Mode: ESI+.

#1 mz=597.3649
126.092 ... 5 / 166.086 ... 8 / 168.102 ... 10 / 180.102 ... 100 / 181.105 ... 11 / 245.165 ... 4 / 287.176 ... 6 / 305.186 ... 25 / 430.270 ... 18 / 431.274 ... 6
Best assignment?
[M+H]+ of C33H48N4O6; best candidate, uncertain: Stercobilinogen, CCC1C(=O)NC(Cc2[nH]c(Cc3[nH]c(CC4NC(=O)C(C)C4CC)c(C)c3CCC(=O)O)c(CCC(=O)O)c2C)C1C. Class: Tetrapyrroles and derivatives. It comes off at 239 s.
Chance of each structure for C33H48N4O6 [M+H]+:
  0.60 Stercobilinogen, CCC1C(=O)NC(Cc2[nH]c(Cc3[nH]c(CC4NC(=O)C(C)C4CC)c(C)c3CCC(=O)O)c(CCC(=O)O)c2C)C1C
  0.40 something else
Peaks:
  126.092: C7H12NO+
  166.086: C9H12NO2+
  168.102: C9H14NO2+
  180.102: C10H14NO2+
  245.165: C15H21N2O+
  287.176: C17H23N2O2+
  305.186: C17H25N2O3+
  430.270: C24H36N3O4+ (C9H13NO2 lost)

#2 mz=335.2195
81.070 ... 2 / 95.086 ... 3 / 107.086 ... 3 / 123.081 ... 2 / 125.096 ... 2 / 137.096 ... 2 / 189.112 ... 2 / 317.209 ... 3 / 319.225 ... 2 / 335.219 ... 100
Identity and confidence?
Ion formula probably C18H32NaO4+. It comes off at 263 s.
Peaks:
  81.070: C6H9+
  95.086: C7H11+
  107.086: C8H11+
  123.081: C8H11O+
  125.096: C8H13O+
  137.096: C9H13O+ (C9H19NaO3 lost)
  189.112: C9H17O4+ (C9H15Na lost)
  317.209: C18H30NaO3+ (H2O lost)
  335.219: precursor

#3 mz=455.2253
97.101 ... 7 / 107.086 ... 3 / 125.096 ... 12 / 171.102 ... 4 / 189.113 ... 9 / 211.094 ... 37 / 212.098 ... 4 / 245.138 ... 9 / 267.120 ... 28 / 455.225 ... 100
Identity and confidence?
Ion formula probably C21H36NaO9+. It comes off at 240 s.
Peaks:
  97.101: C7H13+
  107.086: C8H11+
  125.096: C8H13O+
  171.102: C9H15O3+
  189.113: C9H17O4+
  211.094: C9H16NaO4+
  245.138: C12H21O5+
  267.120: C12H20NaO5+ (C9H16O4 lost)
  455.225: precursor

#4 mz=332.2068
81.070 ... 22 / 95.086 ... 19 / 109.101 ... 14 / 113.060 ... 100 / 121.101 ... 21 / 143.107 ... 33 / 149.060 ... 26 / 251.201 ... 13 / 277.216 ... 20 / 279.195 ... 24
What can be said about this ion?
Ion formula probably C16H30NO6+. This scan alone may not settle the call. It comes off at 259 s.
Peaks:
  81.070: C6H9+
  95.086: C7H11+
  109.101: C8H13+
  113.060: C6H9O2+
  121.101: C9H13+
  143.107: C8H15O2+ (C8H15NO4 lost)
  149.060: C9H9O2+ (C7H21NO4 lost)

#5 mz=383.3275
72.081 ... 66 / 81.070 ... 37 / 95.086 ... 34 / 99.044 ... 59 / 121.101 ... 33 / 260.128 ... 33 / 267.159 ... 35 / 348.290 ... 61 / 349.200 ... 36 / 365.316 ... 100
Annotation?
Ion C22H43N2O3+, likely [M+H]+ of C22H42N2O3; structure open. It comes off at 240 s.
Peaks:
  72.081: C4H10N+
  81.070: C6H9+
  95.086: C7H11+
  99.044: C5H7O2+
  121.101: C9H13+
  348.290: C22H38NO2+ (H2O + NH3 lost)
  365.316: C22H41N2O2+ (H2O lost)

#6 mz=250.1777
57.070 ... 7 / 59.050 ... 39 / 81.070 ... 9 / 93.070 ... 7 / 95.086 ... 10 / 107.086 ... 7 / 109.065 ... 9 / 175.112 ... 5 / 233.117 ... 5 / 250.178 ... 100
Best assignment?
Tentatively 13-aminotridec-8-enoic acid, NCCCCC=CCCCCCCC(=O)O or a related isomer (C13H25NO2, [M+Na]+). Class: Fatty Acyls. This ion alone may not settle the call. It comes off at 245 s.
Peaks:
  57.070: C4H9+ (C9H16NNaO2 lost)
  59.050: C3H7O+ (C10H18NNaO lost)
  81.070: C6H9+ (C7H16NNaO2 lost)
  93.070: C7H9+ (C6H16NNaO2 lost)
  95.086: C7H11+ (C6H14NNaO2 lost)
  107.086: C8H11+ (C5H14NNaO2 lost)
  109.065: C7H9O+ (C6H16NNaO lost)
  250.178: precursor

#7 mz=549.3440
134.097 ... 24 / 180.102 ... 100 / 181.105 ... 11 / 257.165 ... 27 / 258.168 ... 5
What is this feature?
Fragments with one fitting formula: 134.097 C9H12N+. Formula candidates: C32H45N4O4+ 0.20. It comes off at 260 s.

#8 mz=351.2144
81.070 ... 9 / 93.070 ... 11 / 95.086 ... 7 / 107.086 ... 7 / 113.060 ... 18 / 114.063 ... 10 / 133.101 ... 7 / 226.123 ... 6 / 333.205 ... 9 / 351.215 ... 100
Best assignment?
Ion formula probably C18H32NaO5+. This ion alone may not settle the call. It comes off at 262 s.
Peaks:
  81.070: C6H9+
  93.070: C7H9+
  95.086: C7H11+
  107.086: C8H11+
  113.060: C6H9O2+
  133.101: C10H13+
  333.205: C18H30NaO4+ (H2O lost)
  351.215: precursor

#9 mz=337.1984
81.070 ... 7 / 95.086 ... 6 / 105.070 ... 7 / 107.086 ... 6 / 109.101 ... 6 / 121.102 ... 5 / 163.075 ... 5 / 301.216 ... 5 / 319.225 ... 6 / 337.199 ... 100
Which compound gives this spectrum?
Ion C17H30NaO5+, likely [M+Na]+ of C17H30O5; structure open. This ion alone may not settle the call. It comes off at 257 s.
Peaks:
  81.070: C6H9+
  95.086: C7H11+
  105.070: C8H9+
  107.086: C8H11+
  109.101: C8H13+
  121.102: C9H13+
  163.075: C10H11O2+ (C7H19NaO3 lost)
  337.199: precursor

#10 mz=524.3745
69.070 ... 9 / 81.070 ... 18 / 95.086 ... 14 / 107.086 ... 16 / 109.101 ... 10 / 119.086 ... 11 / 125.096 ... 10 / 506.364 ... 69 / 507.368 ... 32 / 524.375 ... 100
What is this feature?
Ion formula probably C33H50NO4+. This scan alone may not settle the call. It comes off at 261 s.
Peaks:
  69.070: C5H9+
  81.070: C6H9+
  95.086: C7H11+
  107.086: C8H11+
  109.101: C8H13+
  119.086: C9H11+
  125.096: C8H13O+
  506.364: C33H48NO3+ (H2O lost)
  524.375: precursor

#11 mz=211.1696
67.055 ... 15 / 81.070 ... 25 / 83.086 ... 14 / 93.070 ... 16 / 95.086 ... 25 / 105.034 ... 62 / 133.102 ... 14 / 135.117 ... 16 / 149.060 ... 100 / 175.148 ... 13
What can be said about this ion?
Ion C13H23O2+, likely [M+H]+ of C13H22O2; structure open. It comes off at 252 s.

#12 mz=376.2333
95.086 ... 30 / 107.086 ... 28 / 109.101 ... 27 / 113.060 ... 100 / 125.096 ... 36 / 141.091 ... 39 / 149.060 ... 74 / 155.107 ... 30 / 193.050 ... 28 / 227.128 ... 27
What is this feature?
Ion formula probably C18H34NO7+. This scan alone may not settle the call. It comes off at 258 s.
Peaks:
  95.086: C7H11+
  107.086: C8H11+
  109.101: C8H13+
  113.060: C6H9O2+
  125.096: C8H13O+
  141.091: C8H13O2+
  149.060: C9H9O2+
  155.107: C9H15O2+
  193.050: C10H9O4+ (C8H25NO3 lost)
  227.128: C12H19O4+ (C6H15NO3 lost)

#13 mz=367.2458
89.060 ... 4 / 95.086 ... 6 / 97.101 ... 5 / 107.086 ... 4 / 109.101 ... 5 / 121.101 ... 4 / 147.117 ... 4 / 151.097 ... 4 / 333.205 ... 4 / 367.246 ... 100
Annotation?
Ion formula probably C19H36NaO5+. This ion alone may not settle the call. It comes off at 265 s.
Peaks:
  95.086: C7H11+
  97.101: C7H13+
  107.086: C8H11+
  109.101: C8H13+
  121.101: C9H13+
  147.117: C11H15+
  151.097: C6H15O4+
  367.246: precursor

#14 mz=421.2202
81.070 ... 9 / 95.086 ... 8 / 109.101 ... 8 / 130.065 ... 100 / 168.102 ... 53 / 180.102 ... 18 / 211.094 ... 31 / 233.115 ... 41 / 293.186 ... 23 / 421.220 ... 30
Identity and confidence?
Ion C21H34NaO7+, likely [M+Na]+ of C21H34O7; structure open. Much of the strong signal is not assigned to this ion. It comes off at 257 s.

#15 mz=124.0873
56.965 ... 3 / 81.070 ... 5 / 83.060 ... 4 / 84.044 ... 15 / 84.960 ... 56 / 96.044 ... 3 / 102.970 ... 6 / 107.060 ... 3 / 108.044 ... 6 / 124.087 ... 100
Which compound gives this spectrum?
Composition C6H10N3+; not identified further. Possibly formed in the source. It comes off at 248 s.

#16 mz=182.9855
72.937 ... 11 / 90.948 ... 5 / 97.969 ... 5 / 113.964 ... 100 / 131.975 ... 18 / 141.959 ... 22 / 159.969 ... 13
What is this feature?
Reads as inorganic or metal-containing ion. It comes off at 241 s.

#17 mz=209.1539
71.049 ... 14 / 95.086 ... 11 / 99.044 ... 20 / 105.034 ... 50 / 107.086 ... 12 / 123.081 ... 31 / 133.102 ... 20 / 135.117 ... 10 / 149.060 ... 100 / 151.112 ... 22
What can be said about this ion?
Ion C13H21O2+, likely [M+H]+ of C13H20O2; structure open. It comes off at 239 s.
Chance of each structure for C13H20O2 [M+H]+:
  0.13 CC(=O)C=CC12OC1(C)CCCC2(C)C
  0.06 CC1=CC(=O)CC(C)(C)C1C=CC(C)O
  0.81 something else
Peaks:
  71.049: C4H7O+ (C9H14O lost)
  95.086: C7H11+ (C6H10O2 lost)
  99.044: C5H7O2+ (C8H14 lost)
  105.034: C7H5O+ (C6H16O lost)
  107.086: C8H11+ (C5H10O2 lost)
  123.081: C8H11O+ (C5H10O lost)
  133.102: C10H13+ (C3H8O2 lost)
  135.117: C10H15+ (C3H6O2 lost)
  151.112: C10H15O+ (C3H6O lost)

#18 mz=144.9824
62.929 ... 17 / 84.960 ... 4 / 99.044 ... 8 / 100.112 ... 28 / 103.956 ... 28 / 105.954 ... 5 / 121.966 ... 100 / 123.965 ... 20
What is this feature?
Reads as inorganic or metal-containing ion. This scan alone may not settle the call. It comes off at 253 s.

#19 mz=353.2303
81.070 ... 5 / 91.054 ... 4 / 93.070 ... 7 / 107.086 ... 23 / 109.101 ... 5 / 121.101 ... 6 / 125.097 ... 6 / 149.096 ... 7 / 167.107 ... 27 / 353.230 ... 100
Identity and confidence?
A weak lead: FA 18:1;O3, C18H34O5, [M+Na]+. This scan alone may not settle the call. It comes off at 260 s.
Peaks:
  81.070: C6H9+
  91.054: C7H7+
  93.070: C7H9+
  107.086: C8H11+
  109.101: C8H13+
  121.101: C9H13+
  125.097: C8H13O+
  149.096: C10H13O+
  167.107: C10H15O2+ (C8H19NaO3 lost)
  353.230: precursor

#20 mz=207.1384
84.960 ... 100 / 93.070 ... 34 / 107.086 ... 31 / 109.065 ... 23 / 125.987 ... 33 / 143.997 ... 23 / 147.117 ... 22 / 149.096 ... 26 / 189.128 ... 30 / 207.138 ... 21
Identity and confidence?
Ion C13H19O2+, likely [M+H]+ of C13H18O2; structure open. It comes off at 248 s.
Chance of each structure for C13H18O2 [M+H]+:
  0.07 4-Oxo-b-ionone, CC(=O)C=CC1=C(C)C(=O)CCC1(C)C
  0.04 3,5,5-trimethyl-4-[(E)-3-oxobut-1-enyl]cyclohex-2-en-1-one, CC(=O)C=CC1C(C)=CC(=O)CC1(C)C
  0.89 something else
Peaks:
  93.070: C7H9+ (C6H10O2 lost)
  107.086: C8H11+ (C5H8O2 lost)
  109.065: C7H9O+ (C6H10O lost)
  147.117: C11H15+ (C2H4O2 lost)
  149.096: C10H13O+ (C3H6O lost)
  189.128: C13H17O+ (H2O lost)
  207.138: precursor

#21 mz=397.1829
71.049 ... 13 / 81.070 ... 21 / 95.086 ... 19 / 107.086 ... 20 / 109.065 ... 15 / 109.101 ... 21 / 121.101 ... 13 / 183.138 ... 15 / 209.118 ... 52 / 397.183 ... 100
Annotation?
[M+Na]+ of C18H30O8; best candidate, uncertain: C=C(C)C(=O)OCCOCCOCCOCCOCCOC(=O)C(=C)C. This ion alone may not settle the call. It comes off at 258 s.
Peaks:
  71.049: C4H7O+
  81.070: C6H9+
  95.086: C7H11+
  107.086: C8H11+
  109.065: C7H9O+
  109.101: C8H13+
  121.101: C9H13+
  183.138: C11H19O2+
  209.118: C12H17O3+ (C6H13NaO5 lost)
  397.183: precursor

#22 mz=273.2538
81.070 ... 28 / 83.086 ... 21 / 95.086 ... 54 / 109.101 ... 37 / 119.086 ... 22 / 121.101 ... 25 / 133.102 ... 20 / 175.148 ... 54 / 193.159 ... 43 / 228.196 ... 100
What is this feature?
Losses from the precursor: C2H7N to 228.196. Fragments with one fitting formula: 109.101 C8H13+, 95.086 C7H11+, 83.086 C6H11+, 81.070 C6H9+. Formula candidates: C15H33N2O2+ 0.32. It comes off at 245 s.

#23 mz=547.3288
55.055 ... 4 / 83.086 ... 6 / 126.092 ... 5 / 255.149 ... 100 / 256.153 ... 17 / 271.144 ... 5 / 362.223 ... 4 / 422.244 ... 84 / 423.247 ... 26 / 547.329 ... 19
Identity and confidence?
Ion C32H43N4O4+, likely [M+H]+ of C32H42N4O4; structure open. Class: Tetrapyrroles and derivatives. It comes off at 248 s.
Peaks:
  55.055: C4H7+
  83.086: C6H11+
  126.092: C7H12NO+
  255.149: C16H19N2O+
  271.144: C16H19N2O2+
  362.223: C23H28N3O+ (C9H15NO3 lost)
  422.244: C25H32N3O3+ (C7H11NO lost)
  547.329: precursor

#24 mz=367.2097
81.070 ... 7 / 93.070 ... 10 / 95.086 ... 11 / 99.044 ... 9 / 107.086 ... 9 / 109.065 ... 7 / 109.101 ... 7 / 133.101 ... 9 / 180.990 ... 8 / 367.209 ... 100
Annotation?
Ion C18H32NaO6+, likely [M+Na]+ of C18H32O6; structure open. This ion alone may not settle the call. It comes off at 246 s.
Peaks:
  81.070: C6H9+
  93.070: C7H9+
  95.086: C7H11+
  99.044: C5H7O2+
  107.086: C8H11+
  109.065: C7H9O+
  109.101: C8H13+
  133.101: C10H13+
  367.209: precursor

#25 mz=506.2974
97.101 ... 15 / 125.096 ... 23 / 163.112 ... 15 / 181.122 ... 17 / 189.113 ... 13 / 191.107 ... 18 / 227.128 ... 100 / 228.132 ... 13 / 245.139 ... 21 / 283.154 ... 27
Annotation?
Ion C24H44NO10+, likely [M+NH4]+ of C24H40O10; structure open. It comes off at 248 s.
Peaks:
  97.101: C7H13+
  125.096: C8H13O+
  163.112: C11H15O+
  181.122: C11H17O2+
  189.113: C9H17O4+
  191.107: C12H15O2+
  227.128: C12H19O4+
  245.139: C12H21O5+
  283.154: C15H23O5+

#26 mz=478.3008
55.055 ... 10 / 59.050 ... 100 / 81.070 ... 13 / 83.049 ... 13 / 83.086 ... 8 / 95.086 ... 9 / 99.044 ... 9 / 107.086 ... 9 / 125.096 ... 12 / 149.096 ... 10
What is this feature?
Ion C23H44NO9+, likely [M+NH4]+ of C23H40O9; structure open. It comes off at 241 s.
Peaks:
  55.055: C4H7+
  59.050: C3H7O+
  81.070: C6H9+
  83.049: C5H7O+
  83.086: C6H11+
  95.086: C7H11+
  99.044: C5H7O2+
  107.086: C8H11+
  125.096: C8H13O+
  149.096: C10H13O+

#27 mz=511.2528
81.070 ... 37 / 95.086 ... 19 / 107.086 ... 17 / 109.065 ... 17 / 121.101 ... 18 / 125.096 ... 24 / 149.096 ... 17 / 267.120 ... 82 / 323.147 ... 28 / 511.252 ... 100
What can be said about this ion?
Fragments with one fitting formula: 149.096 C10H13O+, 125.096 C8H13O+, 121.101 C9H13+, 109.065 C7H9O+, 107.086 C8H11+, 95.086 C7H11+, 81.070 C6H9+. Formula candidates: C25H36N4NaO6+ 0.19. It comes off at 244 s.

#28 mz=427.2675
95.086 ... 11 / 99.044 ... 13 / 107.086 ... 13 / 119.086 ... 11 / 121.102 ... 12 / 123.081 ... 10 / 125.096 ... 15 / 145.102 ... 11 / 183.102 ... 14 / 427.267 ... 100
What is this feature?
Ion C21H40NaO7+, likely [M+Na]+ of C21H40O7; structure open. This ion alone may not settle the call. It comes off at 250 s.
Peaks:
  95.086: C7H11+
  99.044: C5H7O2+
  107.086: C8H11+
  119.086: C9H11+
  121.102: C9H13+
  123.081: C8H11O+
  125.096: C8H13O+
  145.102: C11H13+
  183.102: C10H15O3+
  427.267: precursor

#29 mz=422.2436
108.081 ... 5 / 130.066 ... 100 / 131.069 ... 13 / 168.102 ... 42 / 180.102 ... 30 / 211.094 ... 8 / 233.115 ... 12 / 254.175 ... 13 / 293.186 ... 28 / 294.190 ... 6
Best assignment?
Ion C25H32N3O3+, likely [M+H]+ of C25H31N3O3; structure open. It comes off at 255 s.
Peaks:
  108.081: C7H10N+
  130.066: C9H8N+
  168.102: C9H14NO2+
  180.102: C10H14NO2+
  254.175: C14H24NO3+ (C11H8N2 lost)
  293.186: C16H25N2O3+ (C9H7N lost)

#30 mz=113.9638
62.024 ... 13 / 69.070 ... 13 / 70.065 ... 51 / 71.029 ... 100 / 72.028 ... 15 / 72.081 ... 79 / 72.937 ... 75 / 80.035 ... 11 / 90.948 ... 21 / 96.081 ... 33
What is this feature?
Not annotated. It comes off at 254 s.

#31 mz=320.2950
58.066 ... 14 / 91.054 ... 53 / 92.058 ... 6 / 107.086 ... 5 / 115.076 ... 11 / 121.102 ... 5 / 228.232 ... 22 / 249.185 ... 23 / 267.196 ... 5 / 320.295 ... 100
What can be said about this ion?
Likely benzyl-(12-hydroxydodecyl)-dimethylazanium, C[N+](C)(CCCCCCCCCCCCO)Cc1ccccc1 or a close isomer (C21H38NO, [M]+). It comes off at 238 s.
Chance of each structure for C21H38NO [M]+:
  0.71 benzyl-(12-hydroxydodecyl)-dimethylazanium, C[N+](C)(CCCCCCCCCCCCO)Cc1ccccc1
  0.29 something else
Peaks:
  58.066: C3H8N+
  91.054: C7H7+
  107.086: C8H11+
  121.102: C9H13+ (C12H25NO lost)
  228.232: C14H30NO+ (C7H8 lost)
  320.295: precursor

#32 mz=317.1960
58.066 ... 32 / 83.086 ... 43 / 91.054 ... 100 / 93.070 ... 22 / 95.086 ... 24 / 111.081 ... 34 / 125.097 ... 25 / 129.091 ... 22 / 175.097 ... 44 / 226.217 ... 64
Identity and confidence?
Ion C16H29O6+, likely [M+H]+ of C16H28O6; structure open. It comes off at 251 s.
Peaks:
  83.086: C6H11+
  91.054: C7H7+
  93.070: C7H9+
  95.086: C7H11+
  111.081: C7H11O+
  125.097: C8H13O+ (C8H16O5 lost)
  129.091: C7H13O2+ (C9H16O4 lost)
  175.097: C8H15O4+ (C8H14O2 lost)

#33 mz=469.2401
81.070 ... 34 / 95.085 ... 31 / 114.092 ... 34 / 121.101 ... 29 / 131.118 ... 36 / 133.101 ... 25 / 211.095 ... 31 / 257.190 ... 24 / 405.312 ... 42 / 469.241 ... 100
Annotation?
Ion C22H38NaO9+, likely [M+Na]+ of C22H38O9; structure open. This scan alone may not settle the call. It comes off at 251 s.
Peaks:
  81.070: C6H9+
  95.085: C7H11+
  121.101: C9H13+
  133.101: C10H13+
  211.095: C9H16NaO4+
  257.190: C18H25O+
  469.241: precursor

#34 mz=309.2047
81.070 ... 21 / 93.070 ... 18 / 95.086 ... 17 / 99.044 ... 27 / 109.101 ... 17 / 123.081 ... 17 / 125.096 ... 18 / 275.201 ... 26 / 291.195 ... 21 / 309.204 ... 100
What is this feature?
Losses from the precursor: H2O to 291.195. Fragments with one fitting formula: 125.096 C8H13O+, 123.081 C8H11O+, 109.101 C8H13+, 99.044 C5H7O2+, 95.086 C7H11+, 93.070 C7H9+, 81.070 C6H9+. It comes off at 257 s.

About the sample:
Organism: Homo sapiens
MS platform: Q Exactive
Study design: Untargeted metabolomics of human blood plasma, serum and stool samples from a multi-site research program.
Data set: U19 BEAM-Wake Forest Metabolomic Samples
